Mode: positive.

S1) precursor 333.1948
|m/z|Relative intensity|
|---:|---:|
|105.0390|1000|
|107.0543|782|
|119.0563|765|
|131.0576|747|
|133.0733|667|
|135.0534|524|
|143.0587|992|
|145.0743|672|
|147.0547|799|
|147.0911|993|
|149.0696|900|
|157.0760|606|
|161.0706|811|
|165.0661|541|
Formula: undetermined. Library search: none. Elutes at 1.4 min.

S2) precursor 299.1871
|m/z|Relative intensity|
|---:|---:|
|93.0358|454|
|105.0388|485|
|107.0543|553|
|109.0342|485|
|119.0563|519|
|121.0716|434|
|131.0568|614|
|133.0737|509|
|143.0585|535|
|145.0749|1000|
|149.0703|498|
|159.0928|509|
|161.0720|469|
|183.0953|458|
Formula: undetermined. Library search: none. Elutes at 1.9 min.

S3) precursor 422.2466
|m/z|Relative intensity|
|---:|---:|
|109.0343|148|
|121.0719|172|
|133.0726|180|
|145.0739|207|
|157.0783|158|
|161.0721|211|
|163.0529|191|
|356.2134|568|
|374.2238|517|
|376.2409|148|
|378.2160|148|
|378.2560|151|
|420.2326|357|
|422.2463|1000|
Neutral losses: CO2 to 378.2560, CH2O2 to 376.2409. Formula: undetermined. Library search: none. Elutes at 0.4 min.

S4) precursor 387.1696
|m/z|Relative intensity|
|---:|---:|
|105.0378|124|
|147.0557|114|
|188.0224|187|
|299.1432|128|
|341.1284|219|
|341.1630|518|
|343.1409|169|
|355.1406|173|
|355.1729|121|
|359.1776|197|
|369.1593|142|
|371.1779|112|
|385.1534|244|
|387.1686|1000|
Neutral losses: H2O to 369.1593, CH2O2 to 341.1630. Formula: undetermined. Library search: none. Elutes at 1.4 min.

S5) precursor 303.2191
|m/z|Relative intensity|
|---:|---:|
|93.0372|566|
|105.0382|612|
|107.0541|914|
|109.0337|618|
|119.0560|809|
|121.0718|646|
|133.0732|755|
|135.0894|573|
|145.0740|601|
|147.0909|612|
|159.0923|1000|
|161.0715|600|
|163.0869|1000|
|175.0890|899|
Formula: undetermined. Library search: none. Elutes at 1.2 min.

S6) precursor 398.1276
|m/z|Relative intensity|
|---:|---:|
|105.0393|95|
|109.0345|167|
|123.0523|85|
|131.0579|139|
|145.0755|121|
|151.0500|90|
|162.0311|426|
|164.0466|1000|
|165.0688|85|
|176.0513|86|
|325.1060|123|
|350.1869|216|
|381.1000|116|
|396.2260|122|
Neutral losses: NH3 to 381.1000. Fragments with one fitting formula: 145.0755 C9H9N2+. Formula: undetermined. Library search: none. Elutes at 0.3 min.

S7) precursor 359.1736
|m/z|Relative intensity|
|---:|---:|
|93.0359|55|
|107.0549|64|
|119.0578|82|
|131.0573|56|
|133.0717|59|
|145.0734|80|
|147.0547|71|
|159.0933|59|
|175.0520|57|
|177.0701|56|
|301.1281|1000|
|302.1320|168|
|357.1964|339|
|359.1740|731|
Reads as metal adduct ion. Elutes at 1.1 min.

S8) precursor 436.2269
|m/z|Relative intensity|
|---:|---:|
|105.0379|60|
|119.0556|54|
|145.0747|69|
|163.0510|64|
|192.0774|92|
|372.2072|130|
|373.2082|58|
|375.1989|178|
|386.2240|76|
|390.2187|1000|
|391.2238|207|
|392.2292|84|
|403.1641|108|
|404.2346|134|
Tentatively Fosinoprilat, O=C(O)C1CC(C2CCCCC2)CN1C(=O)CP(=O)(O)CCCCc1ccccc1 (C23H34NO5P, [M+H]+). This scan alone may not settle the call. Elutes at 0.7 min.
Candidates for C23H34NO5P [M+H]+, with the chance of each: Fosinoprilat, O=C(O)C1CC(C2CCCCC2)CN1C(=O)CP(=O)(O)CCCCc1ccccc1, p=0.66; something else, p=0.34

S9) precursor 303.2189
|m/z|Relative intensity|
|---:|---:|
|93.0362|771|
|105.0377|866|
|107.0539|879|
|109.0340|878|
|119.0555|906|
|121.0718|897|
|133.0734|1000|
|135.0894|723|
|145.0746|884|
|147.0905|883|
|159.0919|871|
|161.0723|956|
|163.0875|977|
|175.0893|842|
Formula: undetermined. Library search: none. Elutes at 1.9 min.

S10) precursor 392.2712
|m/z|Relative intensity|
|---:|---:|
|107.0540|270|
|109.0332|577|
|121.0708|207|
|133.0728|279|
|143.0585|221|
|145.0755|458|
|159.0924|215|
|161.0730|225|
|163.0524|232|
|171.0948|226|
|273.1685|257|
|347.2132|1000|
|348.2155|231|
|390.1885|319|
Neutral losses: C2H7N to 347.2132. Fragments with one fitting formula: 145.0755 C9H9N2+. Formula: undetermined. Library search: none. Elutes at 1.3 min.

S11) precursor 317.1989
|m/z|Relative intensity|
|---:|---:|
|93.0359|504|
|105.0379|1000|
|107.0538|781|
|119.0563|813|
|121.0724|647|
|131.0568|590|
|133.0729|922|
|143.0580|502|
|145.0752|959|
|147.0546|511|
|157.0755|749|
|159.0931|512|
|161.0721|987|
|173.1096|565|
Formula: undetermined. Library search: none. Elutes at 1.0 min.

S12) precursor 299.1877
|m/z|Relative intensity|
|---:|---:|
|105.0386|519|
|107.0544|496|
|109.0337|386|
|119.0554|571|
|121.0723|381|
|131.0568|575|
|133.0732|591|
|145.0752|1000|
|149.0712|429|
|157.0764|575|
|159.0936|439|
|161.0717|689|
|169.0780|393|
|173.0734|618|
Formula: undetermined. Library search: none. Elutes at 1.5 min.

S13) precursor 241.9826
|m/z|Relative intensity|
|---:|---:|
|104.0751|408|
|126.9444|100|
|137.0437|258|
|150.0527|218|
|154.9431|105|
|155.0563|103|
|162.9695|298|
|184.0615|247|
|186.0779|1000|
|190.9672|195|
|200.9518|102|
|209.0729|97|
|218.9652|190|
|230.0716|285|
Reads as inorganic or metal-containing ion. This scan alone may not settle the call. Elutes at 0.2 min.

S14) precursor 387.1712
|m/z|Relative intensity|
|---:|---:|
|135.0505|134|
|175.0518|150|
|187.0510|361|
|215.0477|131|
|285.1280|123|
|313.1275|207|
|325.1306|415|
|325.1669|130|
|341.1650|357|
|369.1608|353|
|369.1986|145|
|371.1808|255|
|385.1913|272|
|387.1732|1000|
Neutral losses: H2O to 369.1608, CH2O2 to 341.1650. Tentative formulas, best first: C21H24FN2O4+ (score 0.42, explains 62%). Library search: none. Elutes at 2.0 min.

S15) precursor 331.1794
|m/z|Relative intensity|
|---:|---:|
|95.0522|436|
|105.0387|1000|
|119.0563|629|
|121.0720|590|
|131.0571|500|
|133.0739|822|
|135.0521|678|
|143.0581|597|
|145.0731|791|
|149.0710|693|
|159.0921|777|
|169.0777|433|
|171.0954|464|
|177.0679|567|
Formula: undetermined. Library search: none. Elutes at 0.8 min.

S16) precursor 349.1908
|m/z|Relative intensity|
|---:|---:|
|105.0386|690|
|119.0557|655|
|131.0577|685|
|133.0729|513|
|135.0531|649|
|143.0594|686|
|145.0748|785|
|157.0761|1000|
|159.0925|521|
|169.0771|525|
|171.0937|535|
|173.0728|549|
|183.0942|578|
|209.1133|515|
Formula: undetermined. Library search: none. Elutes at 2.5 min.

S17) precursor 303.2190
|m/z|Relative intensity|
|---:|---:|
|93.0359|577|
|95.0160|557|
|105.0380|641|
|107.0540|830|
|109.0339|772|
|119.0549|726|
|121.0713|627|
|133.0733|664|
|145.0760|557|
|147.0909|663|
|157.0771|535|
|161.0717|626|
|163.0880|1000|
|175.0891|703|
Fragments with one fitting formula: 145.0760 C9H9N2+. Formula: undetermined. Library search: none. Elutes at 0.7 min.

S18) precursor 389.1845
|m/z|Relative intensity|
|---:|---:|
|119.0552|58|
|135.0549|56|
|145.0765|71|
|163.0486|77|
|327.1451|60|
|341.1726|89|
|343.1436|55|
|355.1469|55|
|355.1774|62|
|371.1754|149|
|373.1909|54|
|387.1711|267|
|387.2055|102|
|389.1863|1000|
Fragments with one fitting formula: 145.0765 C9H9N2+. Formula: undetermined. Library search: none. Elutes at 2.0 min.

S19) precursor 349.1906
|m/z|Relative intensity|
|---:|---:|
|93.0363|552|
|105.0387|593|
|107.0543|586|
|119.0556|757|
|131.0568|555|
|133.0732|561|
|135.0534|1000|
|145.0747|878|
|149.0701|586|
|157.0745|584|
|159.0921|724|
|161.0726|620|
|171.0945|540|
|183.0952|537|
Ion formula probably C22H25N2O2+. This ion alone may not settle the call. Much of the strong signal is not assigned to this ion. Elutes at 0.8 min.

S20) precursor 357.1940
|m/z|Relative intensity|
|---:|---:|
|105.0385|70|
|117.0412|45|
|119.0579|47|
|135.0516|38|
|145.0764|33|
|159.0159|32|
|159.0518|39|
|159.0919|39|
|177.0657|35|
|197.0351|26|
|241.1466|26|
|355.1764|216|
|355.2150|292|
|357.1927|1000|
Fragments with one fitting formula: 145.0764 C9H9N2+. Formula: undetermined. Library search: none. Elutes at 1.6 min.

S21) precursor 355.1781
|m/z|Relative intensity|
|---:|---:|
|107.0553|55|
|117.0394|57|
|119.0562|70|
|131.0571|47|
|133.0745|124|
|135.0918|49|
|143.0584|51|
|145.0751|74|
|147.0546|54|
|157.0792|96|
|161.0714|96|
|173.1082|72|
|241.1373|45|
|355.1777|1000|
Fragments with one fitting formula: 135.0918 C8H11N2+. Formula: undetermined. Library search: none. Elutes at 2.4 min.

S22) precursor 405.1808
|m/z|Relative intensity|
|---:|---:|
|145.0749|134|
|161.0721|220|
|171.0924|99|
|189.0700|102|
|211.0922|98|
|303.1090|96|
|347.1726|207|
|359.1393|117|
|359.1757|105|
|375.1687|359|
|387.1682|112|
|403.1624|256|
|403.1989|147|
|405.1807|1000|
Neutral losses: CH2O to 375.1687, CH2O2 to 359.1757, C2H6O to 359.1393. Ion formula probably C24H25N2O4+. This scan alone may not settle the call. Elutes at 0.6 min.

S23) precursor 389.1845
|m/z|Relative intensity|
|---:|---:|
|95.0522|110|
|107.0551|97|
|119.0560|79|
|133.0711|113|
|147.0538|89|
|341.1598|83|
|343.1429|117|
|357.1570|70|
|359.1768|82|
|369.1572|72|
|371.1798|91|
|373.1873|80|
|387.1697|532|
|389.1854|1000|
Neutral losses: CH4O to 357.1570, C2H6O to 343.1429. Formula: undetermined. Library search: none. Elutes at 0.6 min.

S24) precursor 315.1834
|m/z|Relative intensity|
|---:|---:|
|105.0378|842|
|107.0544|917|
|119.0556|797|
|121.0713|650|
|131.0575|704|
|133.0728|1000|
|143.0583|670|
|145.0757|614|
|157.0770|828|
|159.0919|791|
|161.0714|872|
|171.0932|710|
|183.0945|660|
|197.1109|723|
Fragments with one fitting formula: 145.0757 C9H9N2+. Formula: undetermined. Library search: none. Elutes at 1.8 min.

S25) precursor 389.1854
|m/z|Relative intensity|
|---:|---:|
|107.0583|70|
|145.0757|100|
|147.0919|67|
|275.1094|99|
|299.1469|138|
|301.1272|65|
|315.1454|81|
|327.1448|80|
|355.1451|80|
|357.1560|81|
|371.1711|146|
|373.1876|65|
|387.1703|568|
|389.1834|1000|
Fragments with one fitting formula: 145.0757 C9H9N2+. Formula: undetermined. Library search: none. Elutes at 1.6 min.

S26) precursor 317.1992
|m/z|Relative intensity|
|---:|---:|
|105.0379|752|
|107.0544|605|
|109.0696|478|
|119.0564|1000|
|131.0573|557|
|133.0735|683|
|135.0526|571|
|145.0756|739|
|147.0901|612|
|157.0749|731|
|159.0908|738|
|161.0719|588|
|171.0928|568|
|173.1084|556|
Fragments with one fitting formula: 145.0756 C9H9N2+. Formula: undetermined. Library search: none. Elutes at 1.6 min.

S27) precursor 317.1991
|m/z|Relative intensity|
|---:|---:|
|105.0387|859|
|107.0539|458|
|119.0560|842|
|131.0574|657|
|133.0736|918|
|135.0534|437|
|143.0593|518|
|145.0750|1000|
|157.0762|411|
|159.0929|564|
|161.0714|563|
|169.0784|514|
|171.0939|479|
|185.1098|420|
Formula: undetermined. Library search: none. Elutes at 2.3 min.

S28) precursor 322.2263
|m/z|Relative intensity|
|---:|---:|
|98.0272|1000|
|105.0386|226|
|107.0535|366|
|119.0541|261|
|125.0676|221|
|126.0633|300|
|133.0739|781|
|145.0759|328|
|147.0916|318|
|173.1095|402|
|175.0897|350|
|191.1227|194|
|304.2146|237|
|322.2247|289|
Neutral losses: H2O to 304.2146. Fragments with one fitting formula: 145.0759 C9H9N2+. Formula: undetermined. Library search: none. Elutes at 0.6 min.

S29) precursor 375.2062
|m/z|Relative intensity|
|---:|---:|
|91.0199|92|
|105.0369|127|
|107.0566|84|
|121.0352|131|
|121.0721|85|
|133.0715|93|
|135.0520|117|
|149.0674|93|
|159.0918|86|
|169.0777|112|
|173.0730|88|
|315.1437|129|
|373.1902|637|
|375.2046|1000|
Ion formula probably C24H27N2O2+. This scan alone may not settle the call. Elutes at 1.1 min.

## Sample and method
Sample origin: Sarcophyton glaucum
Mass spectrometer: maXis
Strain: S. glaucum clade D
Extract: dichloromethane-methanol (1:1)
Material: soft coral crude extract
Setting: Neco Channel
Latitude and longitude as deposited: 7.21 N, 134.38 E
Method: C18 reverse phase, ESI positive, maXis
Title: Sarcophyton coral samples from Palau
Tags: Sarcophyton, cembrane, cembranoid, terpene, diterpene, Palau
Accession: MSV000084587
